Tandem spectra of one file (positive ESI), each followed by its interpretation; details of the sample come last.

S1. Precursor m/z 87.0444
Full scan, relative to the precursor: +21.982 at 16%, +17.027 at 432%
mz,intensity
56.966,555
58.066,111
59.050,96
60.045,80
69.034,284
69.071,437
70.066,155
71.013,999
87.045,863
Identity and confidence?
Losses from the precursor: H2O to 69.034. By mass alone: 71.013 C3H3O2+, 69.034 C4H5O+. No confident formula. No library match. Retention time: 80 s. Energy setting: 30.

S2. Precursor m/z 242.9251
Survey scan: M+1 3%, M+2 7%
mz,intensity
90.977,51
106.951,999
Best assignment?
Likely salt cluster ion: C3H3O6Na3K+. Retention time: 80 s. Energy setting: 30.

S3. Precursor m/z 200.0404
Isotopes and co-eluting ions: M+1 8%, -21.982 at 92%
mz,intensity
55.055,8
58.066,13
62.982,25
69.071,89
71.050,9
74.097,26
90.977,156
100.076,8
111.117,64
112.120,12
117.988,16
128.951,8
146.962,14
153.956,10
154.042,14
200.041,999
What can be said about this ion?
No confident formula. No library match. Retention time: 81 s. Energy setting: 30.

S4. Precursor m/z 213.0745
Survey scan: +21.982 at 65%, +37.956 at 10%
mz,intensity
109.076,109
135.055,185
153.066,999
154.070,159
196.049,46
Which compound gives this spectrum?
Tentatively Arginine, NC(N)=NCCCC(N)C(=O)O (C6H14N4O2, [M+K]+). This ion alone may not settle the call. Retention time: 81 s. Energy setting: 30.

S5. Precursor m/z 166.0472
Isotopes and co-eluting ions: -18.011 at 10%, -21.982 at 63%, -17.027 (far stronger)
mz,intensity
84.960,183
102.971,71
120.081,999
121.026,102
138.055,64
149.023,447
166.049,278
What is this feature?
Losses from the precursor: CH3NO to 121.026. No confident formula. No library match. Retention time: 81 s. Energy setting: 30.

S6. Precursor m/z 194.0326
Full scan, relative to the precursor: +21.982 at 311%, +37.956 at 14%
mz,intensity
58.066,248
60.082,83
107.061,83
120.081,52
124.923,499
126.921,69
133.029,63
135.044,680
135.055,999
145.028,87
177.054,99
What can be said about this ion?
The ion is C6H9KN3O2+. This ion alone may not settle the call. Retention time: 81 s. Energy setting: 30.

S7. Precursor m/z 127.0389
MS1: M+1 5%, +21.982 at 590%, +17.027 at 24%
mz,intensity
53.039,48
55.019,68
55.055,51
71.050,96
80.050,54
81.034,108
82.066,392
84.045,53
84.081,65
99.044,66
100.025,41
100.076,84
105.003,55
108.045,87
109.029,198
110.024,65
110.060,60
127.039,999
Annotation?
Losses from the precursor: H2O to 109.029, CO to 99.044, CH2O2 to 81.034, C2H2O3 to 53.039. By mass alone: 109.029 C6H5O2+, 99.044 C5H7O2+, 81.034 C5H5O+, 71.050 C4H7O+. No confident formula. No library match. Retention time: 82 s. Energy setting: 30.

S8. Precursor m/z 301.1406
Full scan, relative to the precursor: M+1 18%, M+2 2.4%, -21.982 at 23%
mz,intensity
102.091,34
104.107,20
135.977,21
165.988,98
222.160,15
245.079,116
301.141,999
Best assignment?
Losses from the precursor: C4H8 to 245.079. Best ion formula, uncertain: C16H22NaO4+. This scan alone may not settle the call. Retention time: 83 s. Energy setting: 30.

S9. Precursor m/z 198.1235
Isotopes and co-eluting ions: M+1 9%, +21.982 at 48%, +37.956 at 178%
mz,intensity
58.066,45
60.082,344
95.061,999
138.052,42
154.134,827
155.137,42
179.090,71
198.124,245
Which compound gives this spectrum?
Losses from the precursor: CO2 to 154.134. Peaks explained: 154.134 C8H16N3+, 95.061 C5H7N2+. Tentatively Hercynine, C[N+](C)(C)C(Cc1cnc[nH]1)C(=O)[O-] (C9H15N3O2, [M+H]+). Retention time: 83 s. Energy setting: 30.
Possible structures for C9H15N3O2 [M+H]+ (probability): 0.69 Hercynine, C[N+](C)(C)C(Cc1cnc[nH]1)C(=O)[O-]; 0.31 something else

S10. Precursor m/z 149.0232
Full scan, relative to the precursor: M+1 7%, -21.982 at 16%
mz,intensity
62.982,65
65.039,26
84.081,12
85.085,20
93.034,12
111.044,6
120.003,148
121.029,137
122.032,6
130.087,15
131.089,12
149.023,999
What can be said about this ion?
Losses from the precursor: CO to 121.029. Peaks explained: 121.029 C7H5O2+, 65.039 C5H5+. The ion is C8H5O3+. Retention time: 84 s. Energy setting: 30.

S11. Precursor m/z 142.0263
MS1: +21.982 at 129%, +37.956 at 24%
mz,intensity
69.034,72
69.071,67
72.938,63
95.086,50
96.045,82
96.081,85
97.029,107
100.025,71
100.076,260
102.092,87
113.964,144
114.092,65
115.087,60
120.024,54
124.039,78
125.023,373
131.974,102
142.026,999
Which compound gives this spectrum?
Best ion formula, uncertain: C2H9NO4P+. This scan alone may not settle the call. Retention time: 84 s. Energy setting: 30.

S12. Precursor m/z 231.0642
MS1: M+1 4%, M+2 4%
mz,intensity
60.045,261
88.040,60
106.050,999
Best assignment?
By mass alone: 106.050 C3H8NO3+, 88.040 C3H6NO2+. Ranked ion formulas (unconfirmed): C5H15N2O6S+ (score 0.34, explains 69%). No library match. Retention time: 86 s. Energy setting: 30.

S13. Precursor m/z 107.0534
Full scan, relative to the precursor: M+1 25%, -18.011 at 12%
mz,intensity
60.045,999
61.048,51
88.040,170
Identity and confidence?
Likely SERINE, NC(CO)C(=O)O (C3H7NO3, [M+H]+). What was isolated is the M+1 isotope of that ion. Retention time: 87 s. Energy setting: 30.

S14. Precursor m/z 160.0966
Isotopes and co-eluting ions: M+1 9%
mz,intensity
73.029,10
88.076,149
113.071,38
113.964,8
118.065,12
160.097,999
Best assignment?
Main product ions: 88.076 C4H10NO+, 73.029 C3H5O2+. Ion C7H14NO3+, likely [M+H]+ of C7H13NO3; structure open. Retention time: 87 s. Energy setting: 30.

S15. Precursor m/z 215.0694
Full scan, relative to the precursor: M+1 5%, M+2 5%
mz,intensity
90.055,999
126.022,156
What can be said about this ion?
Best ion formula, uncertain: C5H15N2O5S+. This ion alone may not settle the call. Retention time: 87 s. Energy setting: 30.

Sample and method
Organism or sample type: Mus musculus
Acquired on: Thermo Q Exactive Orbitrap
Strain: C57BL/6
Time: day 21 after surgery
Method: positive mode
Material: kidney
Treatment: unilateral ischemia-reperfusion (UIR)
Run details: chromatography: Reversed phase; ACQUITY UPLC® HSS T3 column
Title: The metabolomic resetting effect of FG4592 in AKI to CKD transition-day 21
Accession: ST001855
